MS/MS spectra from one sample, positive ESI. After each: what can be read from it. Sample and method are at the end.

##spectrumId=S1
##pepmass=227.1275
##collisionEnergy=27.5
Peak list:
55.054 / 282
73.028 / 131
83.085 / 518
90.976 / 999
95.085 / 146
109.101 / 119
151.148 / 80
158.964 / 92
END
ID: Ion C12H19O4+, likely [M+H]+ of C12H18O4; structure open. (p = 0.95).
Chance of each structure for C12H18O4 [M+H]+: 1,6-Bis(acryloyloxy)hexane, C=CC(=O)OCCCCCCOC(=O)C=C, p=0.30 | (3-methyl-5-prop-2-enoyloxypentyl) prop-2-enoate, C=CC(=O)OCCC(C)CCOC(=O)C=C, p=0.08 | 5-prop-2-enoyloxyhexyl prop-2-enoate, C=CC(=O)OCCCCC(C)OC(=O)C=C, p=0.06 | 1-prop-2-enoyloxyhexyl prop-2-enoate, C=CC(=O)OC(CCCCC)OC(=O)C=C, p=0.05 | 2-prop-2-enoyloxyhexyl prop-2-enoate, C=CC(=O)OCC(CCCC)OC(=O)C=C, p=0.04 | something else, p=0.47
Annotated peaks: 55.054 C4H7+ | 73.028 C3H5O2+ | 83.085 C6H11+ | 95.085 C7H11+ | 109.101 C8H13+

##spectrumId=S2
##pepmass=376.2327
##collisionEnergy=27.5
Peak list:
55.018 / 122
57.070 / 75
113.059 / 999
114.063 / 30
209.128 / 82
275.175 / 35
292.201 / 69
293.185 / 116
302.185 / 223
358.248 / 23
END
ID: Tentative composition C18H34NO7+. (p = 0.65).
Chance of each structure for C18H30O7 [M+NH4]+: C=CC(=O)OCC(C)OCC(C)OCC(C)OCC(C)OC(=O)C=C, p=0.35 | C=CC(=O)OC(C)COC(C)COCC(C)OCC(C)OC(=O)C=C (in silico), p=0.03 | something else, p=0.62
Annotated peaks: 55.018 C3H3O+ | 57.070 C4H9+ | 113.059 C6H9O2+

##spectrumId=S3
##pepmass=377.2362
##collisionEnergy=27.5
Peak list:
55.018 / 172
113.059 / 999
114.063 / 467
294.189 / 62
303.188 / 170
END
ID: By mass alone: 113.059 C6H9O2+, 55.018 C3H3O+. Formula: undetermined. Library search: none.

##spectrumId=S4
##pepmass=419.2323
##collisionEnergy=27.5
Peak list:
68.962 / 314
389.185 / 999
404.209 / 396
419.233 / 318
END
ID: Tentative composition C26H31N2O3+. (p = 0.64).
Chance of each structure for C26H30N2O3 [M+H]+: COc1cc(-c2cncc(-c3ccc(C4CCNCC4)cc3)c2C)cc(OC)c1OC, p=0.11 | something else, p=0.89
Annotated peaks: 389.185 C24H25N2O3+ | 404.209 C25H28N2O3+• | 419.233 C26H31N2O3+ precursor

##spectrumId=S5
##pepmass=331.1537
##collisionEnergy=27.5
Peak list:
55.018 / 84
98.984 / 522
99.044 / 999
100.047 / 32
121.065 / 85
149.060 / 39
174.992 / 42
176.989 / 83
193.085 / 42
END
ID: Ion C19H23O5+, likely [M+H]+ of C19H22O5; structure open. (p = 0.82).
Annotated peaks: 55.018 C3H3O+ | 99.044 C5H7O2+ | 121.065 C8H9O+ | 193.085 C11H13O3+

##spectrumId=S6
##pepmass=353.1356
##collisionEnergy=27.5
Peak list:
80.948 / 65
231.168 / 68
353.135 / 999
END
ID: The ion is C19H22NaO5+. Another ion of the same compound would help confirm this.

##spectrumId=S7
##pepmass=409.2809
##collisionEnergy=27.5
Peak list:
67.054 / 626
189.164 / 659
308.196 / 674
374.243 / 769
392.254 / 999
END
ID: Tentative composition C21H37N4O4+. Another ion of the same compound would help confirm this. (p = 0.65).
Annotated peaks: 67.054 C5H7+ | 189.164 C14H21+ | 308.196 C16H26N3O3+ | 374.243 C21H32N3O3+ | 392.254 C21H34N3O4+

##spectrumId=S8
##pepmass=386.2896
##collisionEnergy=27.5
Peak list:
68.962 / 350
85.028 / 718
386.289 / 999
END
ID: The ion is C21H40NO5+. Another ion of the same compound would help confirm this. (p = 0.92).
Annotated peaks: 85.028 C4H5O2+ | 386.289 C21H40NO5+ precursor

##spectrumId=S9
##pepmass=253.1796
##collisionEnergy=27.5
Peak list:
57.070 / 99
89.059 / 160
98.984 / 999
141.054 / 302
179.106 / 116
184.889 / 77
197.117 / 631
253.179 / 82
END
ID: Ion C15H25O3+, likely [M+H]+ of C15H24O3; structure open. (p = 0.93).
Annotated peaks: 57.070 C4H9+ | 141.054 C7H9O3+ | 179.106 C11H15O2+ | 197.117 C11H17O3+ | 253.179 C15H25O3+ precursor

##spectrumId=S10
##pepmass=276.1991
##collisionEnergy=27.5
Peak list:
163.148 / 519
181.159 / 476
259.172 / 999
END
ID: Tentative composition C14H30NO2S+. (p = 0.50).
Annotated peaks: 163.148 C12H19+ | 181.159 C12H21O+ | 259.172 C14H27O2S+

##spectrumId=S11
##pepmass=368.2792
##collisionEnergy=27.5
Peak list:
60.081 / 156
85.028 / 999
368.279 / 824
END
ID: The ion is C21H38NO4+. Class: Fatty Acyls. (p = 1.00).
Annotated peaks: 60.081 C3H10N+ | 85.028 C4H5O2+ | 368.279 C21H38NO4+ precursor

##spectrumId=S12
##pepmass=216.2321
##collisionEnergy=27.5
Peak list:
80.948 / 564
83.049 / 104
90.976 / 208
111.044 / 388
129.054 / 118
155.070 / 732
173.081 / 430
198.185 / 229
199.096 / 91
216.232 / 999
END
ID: Formula: undetermined. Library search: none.

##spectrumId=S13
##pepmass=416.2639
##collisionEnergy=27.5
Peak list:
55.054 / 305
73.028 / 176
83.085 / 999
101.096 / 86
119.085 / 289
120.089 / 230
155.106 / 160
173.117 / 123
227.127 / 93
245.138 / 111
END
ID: Ion C21H38NO7+, likely [M+NH4]+ of C21H34O7; structure open. (p = 0.80).
Annotated peaks: 55.054 C4H7+ | 73.028 C3H5O2+ | 83.085 C6H11+ | 101.096 C6H13O+ | 119.085 C9H11+ | 155.106 C9H15O2+ | 173.117 C9H17O3+ | 227.127 C12H19O4+ | 245.138 C12H21O5+

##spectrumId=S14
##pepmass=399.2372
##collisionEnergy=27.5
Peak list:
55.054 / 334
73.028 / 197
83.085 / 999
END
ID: Ion C21H35O7+, likely [M+H]+ of C21H34O7; structure open. (p = 0.76).
Annotated peaks: 55.054 C4H7+ | 73.028 C3H5O2+ | 83.085 C6H11+

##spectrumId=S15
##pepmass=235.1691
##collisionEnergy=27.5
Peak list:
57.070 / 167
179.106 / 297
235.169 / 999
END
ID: [M+H]+ of C15H22O2, probably 3,5-Ditert-butyl-4-hydroxybenzaldehyde, CC(C)(C)c1cc(C=O)cc(C(C)(C)C)c1O. (p = 0.88).
Chance of each structure for C15H22O2 [M+H]+: 3,5-Ditert-butyl-4-hydroxybenzaldehyde, CC(C)(C)c1cc(C=O)cc(C(C)(C)C)c1O, p=0.88 | 3,5-Di-tert-butylsalicylaldehyde, CC(C)(C)c1cc(C=O)c(O)c(C(C)(C)C)c1, p=0.06 | something else, p=0.06
Annotated peaks: 57.070 C4H9+ (*C(C)(C)C) | 179.106 C11H15O2+ (*c1cc(C=O)cc(C(C)(C)C)c1O) | 235.169 C15H23O2+ precursor

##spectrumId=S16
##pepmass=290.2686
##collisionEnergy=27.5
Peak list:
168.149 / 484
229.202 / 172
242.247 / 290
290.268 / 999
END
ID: Tentative composition C16H36NO3+.

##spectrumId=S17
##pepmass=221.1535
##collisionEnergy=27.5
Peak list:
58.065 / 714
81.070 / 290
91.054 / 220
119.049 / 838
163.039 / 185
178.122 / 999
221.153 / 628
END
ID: Ion C14H21O2+, likely [M+H]+ of C14H20O2; structure open.

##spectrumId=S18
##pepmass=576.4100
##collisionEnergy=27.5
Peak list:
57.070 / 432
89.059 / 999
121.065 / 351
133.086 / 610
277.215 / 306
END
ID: Tentative composition C30H58NO9+. (p = 0.55).
Annotated peaks: 57.070 C4H9+ | 89.059 C4H9O2+ | 121.065 C8H9O+ | 133.086 C6H13O3+ | 277.215 C18H29O2+

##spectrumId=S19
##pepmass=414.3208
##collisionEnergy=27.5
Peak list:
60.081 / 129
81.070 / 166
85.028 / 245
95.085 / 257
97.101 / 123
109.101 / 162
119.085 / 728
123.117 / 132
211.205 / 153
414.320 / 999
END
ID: The ion is C23H44NO5+. (p = 1.00).
Annotated peaks: 60.081 C3H10N+ | 81.070 C6H9+ | 85.028 C4H5O2+ | 95.085 C7H11+ | 97.101 C7H13+ | 109.101 C8H13+ | 119.085 C9H11+ | 123.117 C9H15+ | 211.205 C14H27O+ | 414.320 C23H44NO5+ precursor

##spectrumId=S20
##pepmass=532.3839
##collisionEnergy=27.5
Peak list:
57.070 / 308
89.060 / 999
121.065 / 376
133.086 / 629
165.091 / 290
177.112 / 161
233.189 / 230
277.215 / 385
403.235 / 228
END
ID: [M+NH4]+ of C28H50O8, probably CC(C)(C)CC(C)(C)c1ccc(OCCOCCOCCOCCOCCOCCOCCO)cc1. Class: Benzene and substituted derivatives. (p = 0.77).
Chance of each structure for C28H50O8 [M+NH4]+: CC(C)(C)CC(C)(C)c1ccc(OCCOCCOCCOCCOCCOCCOCCO)cc1, p=0.77 | something else, p=0.23
Annotated peaks: 57.070 C4H9+ (*C(C)(C)C) | 121.065 C8H9O+ | 165.091 C10H13O2+ | 233.189 C16H25O+ (*CCOc1ccc(C(C)(C)CC(C)(C)C)cc1) | 277.215 C18H29O2+ (*CCOCCOc1ccc(C(C)(C)CC(C)(C)C)cc1)

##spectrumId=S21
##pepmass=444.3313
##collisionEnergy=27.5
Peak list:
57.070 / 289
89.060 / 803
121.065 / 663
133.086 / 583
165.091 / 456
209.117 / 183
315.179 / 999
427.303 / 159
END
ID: [M+NH4]+ of C24H42O6, probably CC(C)(C)CC(C)(C)c1ccc(OCCOCCOCCOCCOCCO)cc1. Class: Benzene and substituted derivatives. (p = 0.76).
Chance of each structure for C24H42O6 [M+NH4]+: CC(C)(C)CC(C)(C)c1ccc(OCCOCCOCCOCCOCCO)cc1, p=0.76 | something else, p=0.24
Annotated peaks: 57.070 C4H9+ (*C(C)(C)C) | 121.065 C8H9O+ | 165.091 C10H13O2+ | 209.117 C12H17O3+ | 315.179 C16H27O6+ (*c1ccc(OCCOCCOCCOCCOCCO)cc1) | 427.303 C24H43O6+

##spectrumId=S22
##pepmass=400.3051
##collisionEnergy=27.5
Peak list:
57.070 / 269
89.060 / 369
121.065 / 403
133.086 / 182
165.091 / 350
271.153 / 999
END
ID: [M+NH4]+ of C22H38O5, probably Triton X-45(n=4), CC(C)(C)CC(C)(C)c1ccc(OCCOCCOCCOCCO)cc1. Class: Benzene and substituted derivatives. (p = 0.79).
Chance of each structure for C22H38O5 [M+NH4]+: Triton X-45(n=4), CC(C)(C)CC(C)(C)c1ccc(OCCOCCOCCOCCO)cc1, p=0.79 | something else, p=0.21
Annotated peaks: 57.070 C4H9+ (*C(C)(C)C) | 121.065 C8H9O+ | 165.091 C10H13O2+ | 271.153 C14H23O5+ (*c1ccc(OCCOCCOCCOCCO)cc1)

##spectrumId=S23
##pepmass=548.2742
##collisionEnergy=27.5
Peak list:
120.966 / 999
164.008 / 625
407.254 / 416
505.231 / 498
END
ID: Tentative composition C27H44NNaO7P+. A better scan would help confirm this. (p = 0.82).
Annotated peaks: 164.008 C2H8NNaO4P+ | 407.254 C25H36NaO3+ | 505.231 C25H39NaO7P+

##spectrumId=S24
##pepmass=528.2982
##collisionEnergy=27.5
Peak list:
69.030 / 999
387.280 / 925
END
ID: Tentative composition C27H45NO7P+. The selected precursor is its M+2 isotope peak.

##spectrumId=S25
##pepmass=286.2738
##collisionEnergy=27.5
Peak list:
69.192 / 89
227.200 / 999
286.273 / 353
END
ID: The ion is C17H36NO2+. Another ion of the same compound would help confirm this. (p = 0.91).
Annotated peaks: 227.200 C14H27O2+ | 286.273 C17H36NO2+ precursor

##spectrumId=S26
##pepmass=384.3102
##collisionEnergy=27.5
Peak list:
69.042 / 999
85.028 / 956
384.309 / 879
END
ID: Tentative composition C22H42NO4+. A better scan would help confirm this.

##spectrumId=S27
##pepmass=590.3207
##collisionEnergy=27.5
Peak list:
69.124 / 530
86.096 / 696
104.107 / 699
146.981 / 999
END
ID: Likely the lipid LPC 22:6 (C30H50NO7P, [M+Na]+). Another ion of the same compound would help confirm this. (p = 0.79).
Annotated peaks: 86.096 C5H12N+ | 104.107 C5H14NO+ | 146.981 C2H5NaO4P+

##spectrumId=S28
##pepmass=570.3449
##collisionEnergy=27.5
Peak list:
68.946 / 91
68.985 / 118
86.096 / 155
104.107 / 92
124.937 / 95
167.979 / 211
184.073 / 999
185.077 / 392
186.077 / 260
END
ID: Likely the lipid LPC 22:6 (C30H50NO7P, [M+H]+). The selected precursor is its M+2 isotope peak. (p = 0.73).

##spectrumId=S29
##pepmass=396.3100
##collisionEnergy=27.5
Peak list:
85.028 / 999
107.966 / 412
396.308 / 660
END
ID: Tentative composition C23H42NO4+. Class: Fatty Acyls. (p = 0.53).
Annotated peaks: 85.028 C4H5O2+ | 396.308 C23H42NO4+ precursor

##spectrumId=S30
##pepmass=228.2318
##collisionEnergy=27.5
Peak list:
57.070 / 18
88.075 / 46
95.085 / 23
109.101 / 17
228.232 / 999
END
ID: [M+H]+ of C14H29NO; probably Tetradecanamide, CCCCCCCCCCCCCC(N)=O or a near isomer. (p = 0.86).
Chance of each structure for C14H29NO [M+H]+: Tetradecanamide, CCCCCCCCCCCCCC(N)=O, p=0.86 | something else, p=0.14
Annotated peaks: 57.070 C4H9+ | 88.075 C4H10NO+ | 95.085 C7H11+ | 109.101 C8H13+ | 228.232 C14H30NO+ precursor

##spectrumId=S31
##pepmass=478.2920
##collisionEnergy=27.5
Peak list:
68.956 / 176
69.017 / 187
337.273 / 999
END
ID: The ion is C23H45NO7P+. Class: Glycerophospholipids. (p = 0.91).
Annotated peaks: 337.273 C21H37O3+

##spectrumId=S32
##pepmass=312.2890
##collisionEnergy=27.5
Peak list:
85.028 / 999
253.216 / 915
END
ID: The ion is C19H38NO2+. (p = 0.98).
Annotated peaks: 85.028 C4H5O2+ | 253.216 C16H29O2+

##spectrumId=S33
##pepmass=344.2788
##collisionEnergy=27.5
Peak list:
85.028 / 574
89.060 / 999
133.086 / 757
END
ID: The ion is C19H38NO4+. Class: Fatty Acyls. (p = 0.96).
Annotated peaks: 85.028 C4H5O2+

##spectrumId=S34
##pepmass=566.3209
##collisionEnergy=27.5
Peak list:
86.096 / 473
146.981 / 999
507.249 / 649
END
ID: Ion C28H50NNaO7P+, likely [M+Na]+ of C28H50NO7P; structure open. Class: Glycerophospholipids. (p = 0.98).
Annotated peaks: 86.096 C5H12N+ | 146.981 C2H5NaO4P+
